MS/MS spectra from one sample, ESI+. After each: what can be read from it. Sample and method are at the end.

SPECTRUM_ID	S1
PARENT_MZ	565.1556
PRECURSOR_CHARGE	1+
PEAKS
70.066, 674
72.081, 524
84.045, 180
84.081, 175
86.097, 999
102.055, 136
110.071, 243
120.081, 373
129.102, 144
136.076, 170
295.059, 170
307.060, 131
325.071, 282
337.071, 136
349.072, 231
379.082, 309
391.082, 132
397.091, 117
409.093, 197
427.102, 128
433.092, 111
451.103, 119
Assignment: Low-mass fragments fit 136.076 C8H10NO+, 120.081 C8H10N+, 110.071 C5H8N3+, 102.055 C4H8NO2+, 86.097 C5H12N+, 84.081 C5H10N+, 84.045 C4H6NO+, 72.081 C4H10N+, 70.066 C4H8N+. Commonly read as 136.076 (tyrosine immonium), 120.081 (phenylalanine immonium), 110.071 (histidine immonium), though other structures fit. No confident formula. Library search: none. RT 159 s.

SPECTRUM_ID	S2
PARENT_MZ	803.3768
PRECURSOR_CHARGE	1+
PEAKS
70.065, 999 C4H8N+
72.081, 137 C4H10N+
86.097, 665 C5H12N+
115.087, 45 C5H11N2O+
116.071, 95 C5H10NO2+
127.087, 156 C6H11N2O+
129.102, 127
155.082, 129 C7H11N2O2+
157.098, 144 C7H13N2O2+
167.082, 211 C8H11N2O2+
173.129, 42 C8H17N2O2+
183.113, 55 C9H15N2O2+
185.092, 269 C8H13N2O3+
201.124, 59 C9H17N2O3+
217.083, 102
224.104, 207 C10H14N3O3+
227.103, 45 C10H15N2O4+
242.114, 94 C10H16N3O4+
245.077, 44 C9H13N2O6+
311.136, 132
415.255, 155
424.219, 88
Assignment: Likely formula C33H54N8O15 ([M+H]+, ion C33H55N8O15+). Class: Polypeptides. Confidence 0.78. RT 159 s.

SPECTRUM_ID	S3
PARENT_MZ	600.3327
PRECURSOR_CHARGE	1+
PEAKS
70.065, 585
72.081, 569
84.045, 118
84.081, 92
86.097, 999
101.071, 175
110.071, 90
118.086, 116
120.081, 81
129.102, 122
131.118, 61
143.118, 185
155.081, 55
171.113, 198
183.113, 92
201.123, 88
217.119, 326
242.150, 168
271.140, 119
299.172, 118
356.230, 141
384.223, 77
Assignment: Low-mass fragments fit 171.113 C8H15N2O2+, 155.081 C7H11N2O2+, 143.118 C7H15N2O+, 131.118 C6H15N2O+, 120.081 C8H10N+, 118.086 C5H12NO2+, 110.071 C5H8N3+, 101.071 C4H9N2O+, 86.097 C5H12N+, 84.081 C5H10N+, 84.045 C4H6NO+, 72.081 C4H10N+, 70.065 C4H8N+. Commonly read as 86.097 (leucine or isoleucine immonium), 70.065 (proline immonium), though other structures fit. No confident formula. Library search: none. RT 159 s.

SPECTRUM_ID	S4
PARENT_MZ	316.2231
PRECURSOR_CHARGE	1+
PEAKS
60.045, 92 C2H6NO+
69.070, 48 C5H9+
70.066, 199 C4H8N+
72.081, 83 C4H10N+
74.060, 25
84.045, 40
84.081, 111 C5H10N+
86.097, 999 C5H12N+
87.055, 27
87.100, 44
110.071, 110 C5H8N3+
120.081, 110 C8H10N+
129.102, 82
130.086, 26
132.102, 66 C6H14NO2+
147.113, 25
157.134, 480 C8H17N2O+
173.129, 67 C8H17N2O2+
185.129, 141 C9H17N2O2+
187.144, 33
201.124, 27
203.140, 38
Assignment: Tentatively Ala-Leu-Ile, CCC(C)C(NC(=O)C(CC(C)C)NC(=O)C(C)N)C(=O)O or a related isomer (C15H29N3O4, [M+H]+). Confidence 0.51. RT 159 s.

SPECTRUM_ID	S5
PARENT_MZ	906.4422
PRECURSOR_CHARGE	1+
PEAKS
70.066, 133 C4H8N+
74.060, 123 C3H8NO+
84.045, 108 C4H6NO+
86.097, 860 C5H12N+
87.056, 98 C3H7N2O+
102.055, 195 C4H8NO2+
120.066, 81 C4H10NO3+
129.103, 90
141.066, 229 C6H9N2O2+
157.134, 103 C8H17N2O+
159.077, 189 C6H11N2O3+
173.129, 999 C8H17N2O2+
187.071, 144 C7H11N2O4+
197.129, 94 C10H17N2O2+
201.124, 443 C9H17N2O3+
215.140, 110 C10H19N2O3+
228.098, 110 C9H14N3O4+
231.098, 137 C9H15N2O5+
238.083, 105 C10H12N3O4+
256.094, 220
270.109, 138 C11H16N3O5+
274.104, 54
Assignment: Tentative composition C37H64N9O17+. Confidence 0.80. RT 161 s.

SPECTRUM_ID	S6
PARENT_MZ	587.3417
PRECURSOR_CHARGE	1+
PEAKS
70.065, 578 C4H8N+
72.081, 414 C4H10N+
84.045, 108 C4H6NO+
84.081, 183 C5H10N+
86.097, 999 C5H12N+
102.055, 119 C4H8NO2+
110.071, 100 C5H8N3+
118.087, 75 C5H12NO2+
129.102, 228
143.118, 70 C7H15N2O+
147.077, 90 C5H11N2O3+
157.134, 120 C8H17N2O+
183.113, 64 C9H15N2O2+
183.149, 80 C10H19N2O+
185.129, 88 C9H17N2O2+
185.165, 90 C10H21N2O+
201.123, 69
217.119, 78 C9H17N2O4+
228.135, 181 C10H18N3O3+
229.118, 90 C10H17N2O4+
243.134, 74 C11H19N2O4+
385.210, 68 C17H29N4O6+
Assignment: Likely formula C26H46N6O9 ([M+H]+, ion C26H47N6O9+). This scan alone may not settle the call. Confidence 0.82. RT 161 s.

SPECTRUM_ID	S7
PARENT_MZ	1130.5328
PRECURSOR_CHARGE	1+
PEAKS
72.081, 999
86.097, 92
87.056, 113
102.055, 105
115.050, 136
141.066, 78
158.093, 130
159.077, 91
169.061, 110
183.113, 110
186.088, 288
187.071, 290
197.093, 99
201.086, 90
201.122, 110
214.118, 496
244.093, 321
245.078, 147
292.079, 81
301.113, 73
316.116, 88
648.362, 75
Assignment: Low-mass fragments fit 169.061 C7H9N2O3+, 159.077 C6H11N2O3+, 158.093 C6H12N3O2+, 141.066 C6H9N2O2+, 115.050 C4H7N2O2+, 102.055 C4H8NO2+, 87.056 C3H7N2O+, 86.097 C5H12N+, 72.081 C4H10N+. No confident formula. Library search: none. RT 162 s.

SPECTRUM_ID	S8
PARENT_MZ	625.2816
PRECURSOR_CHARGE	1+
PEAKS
70.066, 512 C4H8N+
72.081, 106 C4H10N+
84.045, 56 C4H6NO+
84.081, 56 C5H10N+
86.097, 909 C5H12N+
87.055, 87 C3H7N2O+
110.071, 120 C5H8N3+
120.081, 509 C8H10N+
129.102, 90
162.092, 96 C10H12NO+
183.149, 96 C10H19N2O+
201.123, 135 C9H17N2O3+
207.113, 999 C11H15N2O2+
208.117, 56
211.144, 59 C11H19N2O2+
215.140, 81 C10H19N2O3+
219.134, 68 C9H19N2O4+
235.108, 266 C12H15N2O3+
275.176, 65 C16H23N2O2+
286.142, 55
320.125, 79 C15H18N3O5+
407.156, 107
Assignment: Tentative composition C27H41N6O11+. Confidence 0.53. RT 162 s.

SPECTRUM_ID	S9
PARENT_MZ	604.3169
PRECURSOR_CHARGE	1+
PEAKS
70.066, 391 C4H8N+
72.081, 270 C4H10N+
74.060, 110 C3H8NO+
84.045, 165 C4H6NO+
84.081, 97 C5H10N+
86.097, 999 C5H12N+
101.071, 96 C4H9N2O+
102.055, 169 C4H8NO2+
110.072, 76 C5H8N3+
120.081, 137 C8H10N+
129.102, 134
132.102, 74 C6H14NO2+
169.134, 85 C9H17N2O+
187.144, 72 C9H19N2O2+
197.128, 123 C10H17N2O2+
201.123, 391 C9H17N2O3+
203.103, 150 C8H15N2O4+
215.139, 197 C10H19N2O3+
229.119, 158 C10H17N2O4+
231.098, 203 C9H15N2O5+
243.134, 233 C11H19N2O4+
344.146, 106 C14H22N3O7+
Assignment: Likely formula C26H45N5O11 ([M+H]+, ion C26H46N5O11+). Confidence 0.79. RT 162 s.

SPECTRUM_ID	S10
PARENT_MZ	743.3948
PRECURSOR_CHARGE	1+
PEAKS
70.066, 999 C4H8N+
72.081, 268 C4H10N+
74.061, 158 C3H8NO+
84.045, 246 C4H6NO+
84.081, 133 C5H10N+
86.097, 883 C5H12N+
101.071, 580 C4H9N2O+
110.071, 228 C5H8N3+
115.051, 65 C4H7N2O2+
129.102, 235
159.077, 233 C6H11N2O3+
183.149, 149 C10H19N2O+
186.088, 250 C7H12N3O3+
197.129, 132 C10H17N2O2+
215.139, 415 C10H19N2O3+
217.118, 100 C9H17N2O4+
241.083, 63
258.109, 134
287.135, 226
368.194, 64 C16H26N5O5+
416.177, 173
529.264, 124
Assignment: Tentative composition C32H55N8O12+. This scan alone may not settle the call. Confidence 0.65. RT 162 s.

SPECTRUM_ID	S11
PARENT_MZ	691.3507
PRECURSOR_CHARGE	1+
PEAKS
70.066, 394 C4H8N+
72.081, 103 C4H10N+
74.060, 96 C3H8NO+
84.045, 97 C4H6NO+
84.081, 157 C5H10N+
86.097, 594 C5H12N+
102.055, 119 C4H8NO2+
104.053, 53
110.072, 86 C5H8N3+
120.081, 67 C8H10N+
129.102, 300
185.092, 91 C8H13N2O3+
187.144, 95 C9H19N2O2+
197.129, 84 C10H17N2O2+
201.124, 999 C9H17N2O3+
203.103, 55 C8H15N2O4+
213.087, 60 C9H13N2O4+
215.139, 165 C10H19N2O3+
221.114, 52
229.119, 381 C10H17N2O4+
243.134, 55 C11H19N2O4+
358.161, 312 C15H24N3O7+
Assignment: Tentative composition C29H51N6O13+. Confidence 0.82. RT 163 s.

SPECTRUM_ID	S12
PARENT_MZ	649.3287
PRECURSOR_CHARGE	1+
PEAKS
55.055, 73 C4H7+
70.066, 493 C4H8N+
72.081, 999 C4H10N+
84.081, 105 C5H10N+
86.097, 408 C5H12N+
87.056, 76 C3H7N2O+
110.071, 97 C5H8N3+
120.081, 522 C8H10N+
129.102, 331
136.076, 81 C8H10NO+
157.097, 201 C7H13N2O2+
169.097, 84 C8H13N2O2+
172.072, 164 C6H10N3O3+
177.102, 97 C10H13N2O+
214.118, 94 C9H16N3O3+
223.108, 90 C11H15N2O3+
226.119, 67 C10H16N3O3+
231.150, 67 C14H19N2O+
271.142, 86 C12H15N8+
274.120, 77 C14H16N3O3+
319.139, 145 C14H23O8+
649.336, 70 C29H45N8O9+ precursor
Assignment: Likely formula C29H44N8O9 ([M+H]+, ion C29H45N8O9+). Confidence 0.84. RT 163 s.

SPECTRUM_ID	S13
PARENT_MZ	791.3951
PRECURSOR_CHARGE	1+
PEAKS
70.066, 999 C4H8N+
72.081, 236 C4H10N+
74.060, 48 C3H8NO+
84.045, 53 C4H6NO+
84.081, 50 C5H10N+
86.097, 547 C5H12N+
110.072, 58 C5H8N3+
120.081, 125 C8H10N+
129.102, 102
136.076, 242 C8H10NO+
141.102, 53 C7H13N2O+
169.098, 58 C8H13N2O2+
173.093, 213 C7H13N2O3+
183.149, 683 C10H19N2O+
186.125, 213 C8H16N3O2+
187.072, 49
211.145, 354 C11H19N2O2+
214.119, 116 C9H16N3O3+
265.118, 55 C13H17N2O4+
293.112, 107 C12H15N5O4+•
435.190, 115
578.285, 54
Assignment: Likely formula C36H54N8O12 ([M+H]+, ion C36H55N8O12+). Class: Polypeptides. Confidence 0.81. RT 164 s.

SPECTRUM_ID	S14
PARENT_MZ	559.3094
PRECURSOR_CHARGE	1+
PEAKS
70.065, 295 C4H8N+
72.081, 307 C4H10N+
84.045, 156 C4H6NO+
84.081, 73 C5H10N+
86.097, 999 C5H12N+
87.055, 134 C3H7N2O+
88.039, 91 C3H6NO2+
101.071, 319 C4H9N2O+
129.102, 79
141.102, 144 C7H13N2O+
155.118, 163 C8H15N2O+
159.092, 102 C10H11N2+
183.113, 203 C9H15N2O2+
187.108, 319 C8H15N2O3+
200.140, 842 C9H18N3O2+
201.124, 386 C9H17N2O3+
211.108, 139 C10H15N2O3+
215.103, 167 C9H15N2O4+
228.135, 414 C10H18N3O3+
229.119, 165 C10H17N2O4+
343.162, 339 C14H23N4O6+
357.178, 84 C15H25N4O6+
Assignment: Tentative composition C24H43N6O9+. Another ion of the same compound would help confirm this. Confidence 0.63. RT 164 s.

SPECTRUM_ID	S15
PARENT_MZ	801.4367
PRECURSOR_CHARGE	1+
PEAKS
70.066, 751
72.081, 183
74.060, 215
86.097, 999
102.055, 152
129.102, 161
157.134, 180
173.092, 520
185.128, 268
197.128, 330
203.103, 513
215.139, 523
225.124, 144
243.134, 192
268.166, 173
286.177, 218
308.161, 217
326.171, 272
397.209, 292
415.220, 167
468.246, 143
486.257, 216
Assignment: Low-mass fragments fit 173.092 C7H13N2O3+, 157.134 C8H17N2O+, 102.055 C4H8NO2+, 86.097 C5H12N+, 74.060 C3H8NO+, 72.081 C4H10N+, 70.066 C4H8N+. Commonly read as 86.097 (leucine or isoleucine immonium), 70.066 (proline immonium), though other structures fit. No confident formula. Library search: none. RT 165 s.

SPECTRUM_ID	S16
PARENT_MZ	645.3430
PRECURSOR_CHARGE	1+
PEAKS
70.065, 999 C4H8N+
72.081, 417 C4H10N+
84.045, 142 C4H6NO+
84.081, 142 C5H10N+
86.097, 843 C5H12N+
101.071, 103 C4H9N2O+
102.055, 72 C4H8NO2+
110.071, 107 C5H8N3+
127.087, 102 C6H11N2O+
129.102, 181
136.076, 95 C8H10NO+
155.082, 233 C7H11N2O2+
157.134, 63 C8H17N2O+
169.134, 72 C9H17N2O+
183.149, 103 C10H19N2O+
185.092, 97 C8H13N2O3+
185.165, 74 C10H21N2O+
187.144, 143 C9H19N2O2+
213.087, 169 C9H13N2O4+
215.139, 189 C10H19N2O3+
229.155, 64 C11H21N2O3+
318.129, 195 C12H20N3O7+
Assignment: Tentative composition C28H49N6O11+. Another ion of the same compound would help confirm this. Confidence 0.67. RT 165 s.

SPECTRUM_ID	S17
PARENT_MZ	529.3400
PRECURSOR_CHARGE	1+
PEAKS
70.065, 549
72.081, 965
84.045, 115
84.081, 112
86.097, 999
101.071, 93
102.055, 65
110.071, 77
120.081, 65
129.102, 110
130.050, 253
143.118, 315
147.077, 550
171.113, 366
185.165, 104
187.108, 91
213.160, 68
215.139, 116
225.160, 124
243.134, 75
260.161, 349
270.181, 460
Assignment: Low-mass fragments fit 171.113 C8H15N2O2+, 147.077 C5H11N2O3+, 143.118 C7H15N2O+, 130.050 C5H8NO3+, 120.081 C8H10N+, 110.071 C5H8N3+, 102.055 C4H8NO2+, 101.071 C4H9N2O+, 86.097 C5H12N+, 84.081 C5H10N+, 84.045 C4H6NO+, 72.081 C4H10N+, 70.065 C4H8N+. Commonly read as 86.097 (leucine or isoleucine immonium), 70.065 (proline immonium), though other structures fit. No confident formula. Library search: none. RT 165 s.

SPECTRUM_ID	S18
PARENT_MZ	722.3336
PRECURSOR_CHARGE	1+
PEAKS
70.065, 999 C4H8N+
72.081, 293 C4H10N+
84.045, 336 C4H6NO+
86.097, 964 C5H12N+
89.071, 272 C3H9N2O+
101.071, 246 C4H9N2O+
110.071, 255 C5H8N3+
120.081, 609 C8H10N+
130.050, 260 C5H8NO3+
136.076, 237 C8H10NO+
147.077, 290 C5H11N2O3+
157.134, 299 C8H17N2O+
166.087, 321 C9H12NO2+
185.128, 268 C9H17N2O2+
197.129, 229 C10H17N2O2+
200.103, 369 C8H14N3O3+
215.139, 430 C10H19N2O3+
235.108, 257 C12H15N2O3+
243.135, 187 C11H19N2O4+
258.109, 252 C10H16N3O5+
300.156, 277 C13H22N3O5+
315.130, 203 C12H19N4O6+
Assignment: Likely formula C32H47N7O12 ([M+H]+, ion C32H48N7O12+). Confidence 0.82. RT 166 s.

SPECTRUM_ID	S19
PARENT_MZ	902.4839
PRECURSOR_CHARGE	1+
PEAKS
70.065, 999 C4H8N+
74.060, 288 C3H8NO+
86.097, 988 C5H12N+
102.055, 246 C4H8NO2+
157.098, 252 C7H13N2O2+
157.134, 264 C8H17N2O+
173.092, 643 C7H13N2O3+
185.092, 387 C8H13N2O3+
185.129, 438 C9H17N2O2+
197.128, 444 C10H17N2O2+
201.087, 247 C8H13N2O4+
215.139, 583 C10H19N2O3+
225.124, 253 C11H17N2O3+
241.154, 252 C12H21N2O3+
243.134, 299 C11H19N2O4+
268.165, 280 C11H20N6O2+•
286.175, 360 C11H22N6O3+•
304.150, 914 C12H22N3O6+
308.161, 417 C15H22N3O4+
326.171, 352 C15H24N3O5+
375.187, 277
397.208, 362
Assignment: Tentative composition C39H68N9O15+. Confidence 0.66. RT 166 s.

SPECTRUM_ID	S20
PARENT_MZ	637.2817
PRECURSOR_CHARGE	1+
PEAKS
70.065, 214 C4H8N+
72.081, 101 C4H10N+
84.045, 46 C4H6NO+
86.097, 999 C5H12N+
87.056, 71 C3H7N2O+
88.039, 52 C3H6NO2+
120.081, 451 C8H10N+
136.076, 51 C8H10NO+
148.061, 63 C5H10NO4+
184.072, 176 C7H10N3O3+
185.056, 93 C7H9N2O4+
201.123, 45 C9H17N2O3+
202.082, 215 C7H12N3O4+
212.067, 47 C8H10N3O4+
230.077, 605 C8H12N3O5+
233.165, 62 C14H21N2O+
284.124, 68
295.129, 138 C14H19N2O5+
308.125, 44 C14H18N3O5+
325.152, 47 C14H21N4O5+
326.134, 53
343.162, 380 C14H23N4O6+
Assignment: Likely formula C28H40N6O11 ([M+H]+, ion C28H41N6O11+). Confidence 0.83. RT 167 s.
Ranked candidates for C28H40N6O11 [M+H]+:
CCC(C)C(NC(=O)C(CC(=O)O)NC(=O)C(N)CC(N)=O)C(=O)NC(Cc1ccccc1)C(=O)NC(CCC(=O)O)C(=O)O (in silico): 0.15
something else: 0.85

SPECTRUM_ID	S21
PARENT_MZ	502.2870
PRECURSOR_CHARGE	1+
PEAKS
70.065, 609 C4H8N+
72.081, 553 C4H10N+
84.045, 105 C4H6NO+
84.081, 216 C5H10N+
86.097, 999 C5H12N+
101.071, 103 C4H9N2O+
102.055, 89 C4H8NO2+
110.071, 127 C5H8N3+
120.081, 117 C8H10N+
129.066, 88 C5H9N2O2+
129.102, 309
143.118, 142 C7H15N2O+
146.118, 80 C7H16NO2+
147.113, 67 C6H15N2O2+
157.097, 58 C7H13N2O2+
171.113, 123 C8H15N2O2+
197.128, 84 C10H17N2O2+
201.124, 112 C9H17N2O3+
215.139, 123 C10H19N2O3+
243.133, 66 C11H19N2O4+
258.109, 60 C10H16N3O5+
286.140, 71 C12H20N3O5+
Assignment: Tentative composition C22H40N5O8+. Confidence 0.68. RT 167 s.

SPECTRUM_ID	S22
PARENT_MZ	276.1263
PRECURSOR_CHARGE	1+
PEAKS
56.050, 126 C3H6N+
67.055, 113 C5H7+
69.070, 102 C5H9+
76.022, 141 C2H6NS+
86.006, 230 C3H4NS+
86.990, 161 C3H3OS+
93.070, 227 C7H9+
97.011, 341 C5H5S+
109.101, 220 C8H13+
132.011, 389 C4H6NO2S+
135.081, 120 C9H11O+
137.096, 131 C9H13O+
151.058, 100 C9H11S+
154.123, 378 C9H16NO+
172.133, 175 C9H18NO2+
177.073, 98 C11H13S+ (loss of CH9NO4)
195.084, 190 C11H15OS+ (loss of CH7NO3)
212.111, 571 C11H18NOS+ (loss of CH2O2 + H2O)
230.121, 376 C11H20NO2S+ (loss of CH2O2)
258.116, 262 C12H20NO3S+ (loss of H2O)
259.100, 143 C12H19O4S+ (loss of NH3)
276.126, 999 C12H22NO4S+ precursor
Assignment: [M+H]+ of C12H21NO4S; best candidate, uncertain: 2-(7-carboxyheptyl)-1,3-thiazolidine-4-carboxylic acid, O=C(O)CCCCCCCC1NC(C(=O)O)CS1. Class: Carboxylic acids and derivatives. Confidence 0.68. RT 168 s.
Ranked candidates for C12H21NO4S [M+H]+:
2-(7-carboxyheptyl)-1,3-thiazolidine-4-carboxylic acid, O=C(O)CCCCCCCC1NC(C(=O)O)CS1: 0.68
something else: 0.32

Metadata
Sample origin: Mus musculus
MS platform: Q Exactive
Material: jejunum
Method: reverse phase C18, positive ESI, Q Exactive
Extract: methanol-water (1:1)
Study: ABX 3D Mouse Plates 1-16
